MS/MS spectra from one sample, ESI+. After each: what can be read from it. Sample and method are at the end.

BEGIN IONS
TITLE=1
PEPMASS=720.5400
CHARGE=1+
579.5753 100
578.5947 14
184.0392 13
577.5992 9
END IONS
Ranked ion formulas (unconfirmed): C42H74NO8+, score 0.56. Top candidate: [M+H]+ of C42H73NO8. RT 44.7 min.

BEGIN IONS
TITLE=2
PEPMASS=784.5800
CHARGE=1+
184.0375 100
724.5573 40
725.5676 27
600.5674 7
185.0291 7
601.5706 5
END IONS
A weak lead: PC 36:3, C44H82NO8P, [M+H]+. This scan alone may not settle the call. RT 44.9 min.
Assigned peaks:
- 184.0375 = C4H11NO5P+
- 725.5676 = C42H80NO6P+•

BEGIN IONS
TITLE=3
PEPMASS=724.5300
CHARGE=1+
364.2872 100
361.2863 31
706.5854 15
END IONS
A weak lead: PE 36:3, C41H76NO8P, [M+H-H2O]+. This scan alone may not settle the call. RT 45.0 min.
Assigned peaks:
- 361.2863 = C20H42O3P+

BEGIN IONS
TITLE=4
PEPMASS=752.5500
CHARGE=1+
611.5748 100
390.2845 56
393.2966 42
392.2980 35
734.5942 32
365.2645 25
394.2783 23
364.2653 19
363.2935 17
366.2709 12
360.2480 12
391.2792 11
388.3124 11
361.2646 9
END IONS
Best ion formula, uncertain: C43H77NO7P+. What was isolated is the M+2 isotope of that ion. RT 45.1 min.

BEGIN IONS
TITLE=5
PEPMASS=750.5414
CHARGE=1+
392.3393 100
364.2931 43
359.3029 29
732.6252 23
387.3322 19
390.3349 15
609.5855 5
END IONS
Best ion formula, uncertain: C43H77NO7P+. This scan alone may not settle the call. RT 45.2 min.
Assigned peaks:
- 390.3349 = C25H44NO2+

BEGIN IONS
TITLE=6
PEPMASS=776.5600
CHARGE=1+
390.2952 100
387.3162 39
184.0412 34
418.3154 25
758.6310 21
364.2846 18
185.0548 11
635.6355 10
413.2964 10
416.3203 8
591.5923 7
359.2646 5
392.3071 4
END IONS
The ion is C45H79NO7P+. This scan alone may not settle the call. RT 45.3 min.

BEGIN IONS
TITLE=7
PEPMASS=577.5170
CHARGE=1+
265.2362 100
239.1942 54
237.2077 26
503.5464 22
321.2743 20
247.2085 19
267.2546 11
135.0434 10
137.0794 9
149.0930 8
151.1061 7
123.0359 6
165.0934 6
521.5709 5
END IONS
The ion is C37H69O4+. This scan alone may not settle the call. Some main peaks are unassigned, so the spectrum may be mixed. RT 45.4 min.

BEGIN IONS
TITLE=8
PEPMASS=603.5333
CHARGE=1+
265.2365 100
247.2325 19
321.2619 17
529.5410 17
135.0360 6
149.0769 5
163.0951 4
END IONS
Best ion formula, uncertain: C39H71O4+. Some main peaks are unassigned, so the spectrum may be mixed. RT 45.6 min.

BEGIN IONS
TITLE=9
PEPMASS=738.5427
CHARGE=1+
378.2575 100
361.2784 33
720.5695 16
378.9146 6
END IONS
Best ion formula, uncertain: C42H77NO7P+. This scan alone may not settle the call. RT 45.7 min.

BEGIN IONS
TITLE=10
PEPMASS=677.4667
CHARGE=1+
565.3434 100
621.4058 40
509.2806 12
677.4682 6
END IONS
Best ion formula, uncertain: C43H66O4P+. RT 46.1 min.
Assigned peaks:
- 509.2806 = C31H42O4P+
- 565.3434 = C35H50O4P+
- 621.4058 = C39H58O4P+ loss of C4H8
- 677.4682 = C43H66O4P+ (precursor)

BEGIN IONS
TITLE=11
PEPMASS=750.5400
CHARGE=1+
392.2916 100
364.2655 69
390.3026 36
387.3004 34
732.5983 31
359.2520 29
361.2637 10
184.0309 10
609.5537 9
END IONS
Best ion formula, uncertain: C43H77NO7P+. Class: Glycerophospholipids. RT 46.2 min.
Assigned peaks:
- 387.3004 = C22H44O3P+
- 392.2916 = C20H43NO4P+

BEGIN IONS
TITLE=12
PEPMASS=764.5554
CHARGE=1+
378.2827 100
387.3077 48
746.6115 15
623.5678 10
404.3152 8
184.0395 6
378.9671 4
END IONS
The ion is C44H79NO7P+. This scan alone may not settle the call. RT 46.5 min.

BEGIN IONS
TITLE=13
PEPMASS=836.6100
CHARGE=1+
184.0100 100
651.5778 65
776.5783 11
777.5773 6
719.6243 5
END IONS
Best ion formula, uncertain: C48H87NO8P+. This scan alone may not settle the call. RT 46.5 min.

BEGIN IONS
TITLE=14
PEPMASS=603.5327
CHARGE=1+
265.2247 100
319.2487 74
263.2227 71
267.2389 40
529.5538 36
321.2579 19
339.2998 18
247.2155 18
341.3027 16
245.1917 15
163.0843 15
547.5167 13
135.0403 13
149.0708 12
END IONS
The ion is C39H71O4+. This scan alone may not settle the call. Some main peaks are unassigned, so the spectrum may be mixed. RT 46.7 min.

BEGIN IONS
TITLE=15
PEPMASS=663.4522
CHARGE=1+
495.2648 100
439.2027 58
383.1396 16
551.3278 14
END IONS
Likely Tris(2,4-di-tert-butylphenyl)phosphate, CC(C)(C)c1ccc(OP(=O)(Oc2ccc(C(C)(C)C)cc2C(C)(C)C)Oc2ccc(C(C)(C)C)cc2C(C)(C)C)c(C(C)(C)C)c1 or a close isomer (C42H63O4P, [M+H]+). RT 46.8 min.
Possible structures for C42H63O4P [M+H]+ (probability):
- Tris(2,4-di-tert-butylphenyl)phosphate, CC(C)(C)c1ccc(OP(=O)(Oc2ccc(C(C)(C)C)cc2C(C)(C)C)Oc2ccc(C(C)(C)C)cc2C(C)(C)C)c(C(C)(C)C)c1 (0.43)
- tris(3,5-ditert-butylphenyl) phosphate, CC(C)(C)c1cc(OP(=O)(Oc2cc(C(C)(C)C)cc(C(C)(C)C)c2)Oc2cc(C(C)(C)C)cc(C(C)(C)C)c2)cc(C(C)(C)C)c1 (0.03)
- not listed (0.54)
Assigned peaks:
- 383.1396 = C22H24O4P+
- 439.2027 = C26H32O4P+
- 495.2648 = C30H40O4P+
- 551.3278 = C34H48O4P+

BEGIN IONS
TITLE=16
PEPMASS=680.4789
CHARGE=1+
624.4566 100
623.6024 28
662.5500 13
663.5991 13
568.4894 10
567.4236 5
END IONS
Best ion formula, uncertain: C42H67NO4P+. This ion alone may not settle the call. RT 46.9 min.
Assigned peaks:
- 568.4894 = C41H62N+
- 624.4566 = C39H63NO3P+ loss of C3H4O

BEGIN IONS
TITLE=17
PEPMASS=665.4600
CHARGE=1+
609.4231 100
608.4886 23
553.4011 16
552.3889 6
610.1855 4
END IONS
[M+H]+ of C42H63O4P; best candidate, uncertain: Tris(2,4-di-tert-butylphenyl)phosphate, CC(C)(C)c1ccc(OP(=O)(Oc2ccc(C(C)(C)C)cc2C(C)(C)C)Oc2ccc(C(C)(C)C)cc2C(C)(C)C)c(C(C)(C)C)c1. What was isolated is the M+2 isotope of that ion. RT 46.9 min.

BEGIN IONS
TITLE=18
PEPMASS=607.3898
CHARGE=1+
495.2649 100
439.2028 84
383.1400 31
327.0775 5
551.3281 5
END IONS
C38H56O4P+; most likely C38H55O4P as [M+H]+. No structure assigned. Class: Organic phosphoric acids and derivatives. RT 47.0 min.
Possible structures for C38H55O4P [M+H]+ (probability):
- CC(C)(C)c1ccc(OP(=O)(Oc2ccc(C(C)(C)C)cc2C(C)(C)C)Oc2ccc(C(C)(C)C)cc2C(C)(C)C)cc1 (in silico) (0.16)
- (2-tert-butylphenyl) bis(2,4-ditert-butylphenyl) phosphate, CC(C)(C)c1ccc(OP(=O)(Oc2ccccc2C(C)(C)C)Oc2ccc(C(C)(C)C)cc2C(C)(C)C)c(C(C)(C)C)c1 (0.04)
- not listed (0.80)
Assigned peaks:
- 327.0775 = C18H16O4P+
- 383.1400 = C22H24O4P+
- 439.2028 = C26H32O4P+
- 495.2649 = C30H40O4P+
- 551.3281 = C34H48O4P+ loss of C4H8

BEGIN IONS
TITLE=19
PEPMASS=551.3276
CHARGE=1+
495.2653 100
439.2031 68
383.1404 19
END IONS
C34H48O4P+; most likely C34H47O4P as [M+H]+. No structure assigned. RT 47.1 min.
Possible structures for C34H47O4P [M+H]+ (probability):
- bis(2,4-ditert-butylphenyl) phenyl phosphate, CC(C)(C)c1ccc(OP(=O)(Oc2ccccc2)Oc2ccc(C(C)(C)C)cc2C(C)(C)C)c(C(C)(C)C)c1 (0.16)
- CC(C)(C)c1ccc(OP(=O)(Oc2ccc(C(C)(C)C)cc2)Oc2ccc(C(C)(C)C)cc2C(C)(C)C)cc1 (in silico) (0.03)
- not listed (0.81)
Assigned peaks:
- 383.1404 = C22H24O4P+
- 439.2031 = C26H32O4P+
- 495.2653 = C30H40O4P+ loss of C4H8

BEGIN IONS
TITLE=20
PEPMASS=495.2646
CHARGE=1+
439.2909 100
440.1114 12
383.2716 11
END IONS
The ion is C30H40O4P+. This scan alone may not settle the call. Some main peaks are unassigned, so the spectrum may be mixed. RT 47.2 min.

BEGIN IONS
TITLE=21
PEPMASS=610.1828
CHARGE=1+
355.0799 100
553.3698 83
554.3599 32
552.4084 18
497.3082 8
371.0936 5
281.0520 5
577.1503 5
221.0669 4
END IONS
Reads as siloxane background ion. This scan alone may not settle the call. RT 47.3 min.

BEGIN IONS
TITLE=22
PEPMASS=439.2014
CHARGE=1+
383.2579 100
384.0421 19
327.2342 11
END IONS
Best ion formula, uncertain: C26H32O4P+. This scan alone may not settle the call. Some main peaks are unassigned, so the spectrum may be mixed. RT 47.4 min.

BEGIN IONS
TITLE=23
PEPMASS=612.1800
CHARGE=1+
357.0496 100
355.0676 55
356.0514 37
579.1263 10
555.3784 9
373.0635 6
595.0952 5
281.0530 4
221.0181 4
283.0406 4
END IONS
Reads as siloxane background ion. This scan alone may not settle the call. RT 47.4 min.

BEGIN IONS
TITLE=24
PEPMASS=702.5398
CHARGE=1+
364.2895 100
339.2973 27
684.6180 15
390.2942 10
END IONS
Best ion formula, uncertain: C39H77NO7P+. Class: Glycerophospholipids. This scan alone may not settle the call. RT 47.8 min.

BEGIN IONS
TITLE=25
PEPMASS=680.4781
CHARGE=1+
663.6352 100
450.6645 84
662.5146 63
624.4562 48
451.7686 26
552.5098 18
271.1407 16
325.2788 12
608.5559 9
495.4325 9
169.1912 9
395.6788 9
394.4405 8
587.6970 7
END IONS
The ion is C42H67NO4P+. This ion alone may not settle the call. Some main peaks are unassigned, so the spectrum may be mixed. RT 47.9 min.

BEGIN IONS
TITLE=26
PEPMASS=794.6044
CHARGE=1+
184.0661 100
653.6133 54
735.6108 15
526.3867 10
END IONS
Best ion formula, uncertain: C46H85NO7P+. This scan alone may not settle the call. RT 47.9 min.

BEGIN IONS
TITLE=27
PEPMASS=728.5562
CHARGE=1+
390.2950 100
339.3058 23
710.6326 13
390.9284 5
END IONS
Best ion formula, uncertain: C41H79NO7P+. This scan alone may not settle the call. RT 48.0 min.

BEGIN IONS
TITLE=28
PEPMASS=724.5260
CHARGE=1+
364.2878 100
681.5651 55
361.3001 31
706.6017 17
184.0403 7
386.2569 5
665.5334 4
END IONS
The ion is C41H75NO7P+. Class: Glycerophospholipids. This scan alone may not settle the call. RT 48.0 min.

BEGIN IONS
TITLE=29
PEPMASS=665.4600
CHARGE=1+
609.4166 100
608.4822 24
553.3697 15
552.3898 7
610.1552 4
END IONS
Best ion formula, uncertain: C42H64O4P+. What was isolated is the M+2 isotope of that ion. RT 48.1 min.

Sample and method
Species: Homo sapiens
MS platform: LTQ Orbitrap Velos
Study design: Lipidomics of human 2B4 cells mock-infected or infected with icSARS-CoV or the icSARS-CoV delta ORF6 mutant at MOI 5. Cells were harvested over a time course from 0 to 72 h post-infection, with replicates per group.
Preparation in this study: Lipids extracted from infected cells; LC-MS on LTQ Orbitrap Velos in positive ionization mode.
This injection: dose: MOI 5; strain: 2B4; material: cells; method: lipidomics, positive ionization, LTQ Orbitrap Velos; treatment: icSARS-CoV infection; time: 36 h post-infection
Title: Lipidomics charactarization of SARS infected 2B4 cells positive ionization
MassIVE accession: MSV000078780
